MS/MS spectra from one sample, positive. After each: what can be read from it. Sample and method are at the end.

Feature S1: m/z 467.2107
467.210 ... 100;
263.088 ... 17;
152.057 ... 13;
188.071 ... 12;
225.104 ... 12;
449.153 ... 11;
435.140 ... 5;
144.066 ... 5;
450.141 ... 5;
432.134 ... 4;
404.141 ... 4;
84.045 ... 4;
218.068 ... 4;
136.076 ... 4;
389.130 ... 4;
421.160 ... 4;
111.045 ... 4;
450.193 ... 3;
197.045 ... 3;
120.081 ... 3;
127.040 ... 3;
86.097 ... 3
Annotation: Fragments with one fitting formula: 144.066 C6H10NO3+, 136.076 C8H10NO+, 127.040 C6H7O3+, 120.081 C8H10N+, 111.045 C6H7O2+, 86.097 C5H12N+, 84.045 C4H6NO+. Often a marker: 136.076 (tyrosine immonium), 120.081 (phenylalanine immonium), 86.097 (leucine or isoleucine immonium); isomers are possible. RT = 209 s

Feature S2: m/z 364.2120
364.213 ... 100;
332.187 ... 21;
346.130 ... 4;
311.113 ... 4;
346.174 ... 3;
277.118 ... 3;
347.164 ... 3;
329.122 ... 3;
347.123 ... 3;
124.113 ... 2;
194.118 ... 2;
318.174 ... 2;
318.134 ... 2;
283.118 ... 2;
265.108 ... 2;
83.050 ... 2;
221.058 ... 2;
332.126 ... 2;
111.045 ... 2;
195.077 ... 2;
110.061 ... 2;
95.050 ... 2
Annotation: Ion C20H30NO5+, likely [M+H]+ of C20H29NO5; structure open. Estimated probability 0.75. RT = 210 s.
Assigned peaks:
364.213 C20H30NO5+ (precursor)
332.187 C19H26NO4+ (loss of CH4O)
265.108 C14H17O5+ (loss of C6H13N)
194.118 C11H16NO2+
124.113 C8H14N+
111.045 C6H7O2+
110.061 C6H8NO+
95.050 C6H7O+
83.050 C5H7O+

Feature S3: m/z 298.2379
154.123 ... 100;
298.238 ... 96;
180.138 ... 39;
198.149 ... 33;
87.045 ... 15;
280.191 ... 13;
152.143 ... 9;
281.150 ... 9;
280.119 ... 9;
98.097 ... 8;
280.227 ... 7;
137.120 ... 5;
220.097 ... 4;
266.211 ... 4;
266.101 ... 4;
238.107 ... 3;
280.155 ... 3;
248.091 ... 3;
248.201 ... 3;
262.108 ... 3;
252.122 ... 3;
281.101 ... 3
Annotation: Ion C17H32NO3+, likely [M+H]+ of C17H31NO3; structure open. Estimated probability 0.85. RT = 212 s.
Assigned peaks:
298.238 C17H32NO3+ (precursor)
198.149 C11H20NO2+
180.138 C11H18NO+
154.123 C9H16NO+
152.143 C10H18N+
98.097 C6H12N+
87.045 C4H7O2+

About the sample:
Source given for the study: environmental samples
Acquired on: Q Exactive
This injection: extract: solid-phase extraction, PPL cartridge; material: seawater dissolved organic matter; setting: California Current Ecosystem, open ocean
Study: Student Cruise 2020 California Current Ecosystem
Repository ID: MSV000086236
